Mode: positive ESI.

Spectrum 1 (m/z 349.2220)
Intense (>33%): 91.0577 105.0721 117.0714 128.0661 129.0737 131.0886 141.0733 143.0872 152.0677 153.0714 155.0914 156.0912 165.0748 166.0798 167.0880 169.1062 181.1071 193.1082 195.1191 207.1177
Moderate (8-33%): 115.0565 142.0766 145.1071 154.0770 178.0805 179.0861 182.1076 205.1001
By mass alone: 143.0872 C11H11+, 117.0714 C9H9+. Retention 1.3 min.

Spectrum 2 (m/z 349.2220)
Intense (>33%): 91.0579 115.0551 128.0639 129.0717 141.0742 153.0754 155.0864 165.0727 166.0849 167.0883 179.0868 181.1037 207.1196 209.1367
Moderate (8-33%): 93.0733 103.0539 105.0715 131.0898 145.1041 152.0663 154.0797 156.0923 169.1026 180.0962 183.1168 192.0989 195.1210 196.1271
By mass alone: 115.0551 C9H7+. Retention 1.3 min.

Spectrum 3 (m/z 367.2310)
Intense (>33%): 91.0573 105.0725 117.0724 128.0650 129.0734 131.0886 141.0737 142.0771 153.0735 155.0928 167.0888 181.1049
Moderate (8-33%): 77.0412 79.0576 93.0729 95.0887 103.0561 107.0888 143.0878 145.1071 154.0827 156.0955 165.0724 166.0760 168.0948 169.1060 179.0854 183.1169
Ion formula probably C24H31O3+. Much of the strong signal is not assigned to this ion. Retention 1.3 min.

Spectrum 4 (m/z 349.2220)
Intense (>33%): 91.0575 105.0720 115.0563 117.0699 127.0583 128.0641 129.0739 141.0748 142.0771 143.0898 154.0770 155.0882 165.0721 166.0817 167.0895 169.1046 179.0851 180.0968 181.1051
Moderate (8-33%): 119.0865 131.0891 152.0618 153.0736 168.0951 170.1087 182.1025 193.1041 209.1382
By mass alone: 119.0865 C9H11+. Retention 1.3 min.

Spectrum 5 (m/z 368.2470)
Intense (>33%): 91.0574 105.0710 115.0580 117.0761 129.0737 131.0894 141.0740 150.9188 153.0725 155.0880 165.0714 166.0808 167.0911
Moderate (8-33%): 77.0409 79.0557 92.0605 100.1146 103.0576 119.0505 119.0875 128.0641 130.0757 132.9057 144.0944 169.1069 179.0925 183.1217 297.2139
Ion formula probably C20H34NO5+. A better scan would help confirm this. Much of the strong signal is not assigned to this ion. Retention 1.3 min.

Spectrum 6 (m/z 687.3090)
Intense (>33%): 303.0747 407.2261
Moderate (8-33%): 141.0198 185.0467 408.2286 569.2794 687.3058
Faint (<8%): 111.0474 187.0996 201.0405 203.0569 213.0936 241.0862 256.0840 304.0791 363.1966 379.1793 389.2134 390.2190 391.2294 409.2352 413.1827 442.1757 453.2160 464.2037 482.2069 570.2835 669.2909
[M+Na]+ of C34H48O13; a weak lead is CC1CCCC=CC=CC(O)CC(O)CC=CC=CC(OC2OC(COC(=O)CCC(=O)O)C(O)C(O)C2O)CC=CC=CC(=O)O1 or something close to it. Retention 1.3 min.
Ranked candidates for C34H48O13 [M+Na]+: CC1CCCC=CC=CC(O)CC(O)CC=CC=CC(OC2OC(COC(=O)CCC(=O)O)C(O)C(O)C2O)CC=CC=CC(=O)O1, p=26%; Macrolactin W, CC1CCCC=CC=CC(O)CC(O)CC=CC=CC(OC(=O)CCC(=O)OC2OC(CO)C(O)C(O)C2O)CC=CC=CC(=O)O1, p=4%; not listed, p=70%
Peak assignments: 141.0198 C6H5O4+; 185.0467 C8H9O5+; 363.1966 C22H28NaO3+; 389.2134 C26H29O3+; 391.2294 C26H31O3+; 569.2794 C32H41O9+; 687.3058 C34H48NaO13+ precursor

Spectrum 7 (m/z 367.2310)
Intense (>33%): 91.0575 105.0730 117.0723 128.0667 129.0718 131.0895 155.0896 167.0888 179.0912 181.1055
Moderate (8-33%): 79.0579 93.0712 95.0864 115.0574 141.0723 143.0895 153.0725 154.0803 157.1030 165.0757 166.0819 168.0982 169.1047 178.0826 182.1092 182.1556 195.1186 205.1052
Ion formula probably C24H31O3+. A better scan would help confirm this. Much of the strong signal is not assigned to this ion. Retention 1.3 min.

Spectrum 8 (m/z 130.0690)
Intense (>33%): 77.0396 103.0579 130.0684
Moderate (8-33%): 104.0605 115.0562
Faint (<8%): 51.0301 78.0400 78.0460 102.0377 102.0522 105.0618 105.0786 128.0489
Neutral losses: HCN to 103.0579. Tentative formulas, best first: C6H12NS+ (27% of fragment height). Retention 1.3 min.

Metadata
Sample origin: Bacillus velezensis and Gaeumannomyces graminis
Mass spectrometer: Xevo G2 Q-Tof
Preparation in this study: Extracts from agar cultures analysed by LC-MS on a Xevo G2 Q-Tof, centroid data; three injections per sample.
Treatment: co-culture with G. graminis
Setting: co-culture zone, B. velezensis side
Data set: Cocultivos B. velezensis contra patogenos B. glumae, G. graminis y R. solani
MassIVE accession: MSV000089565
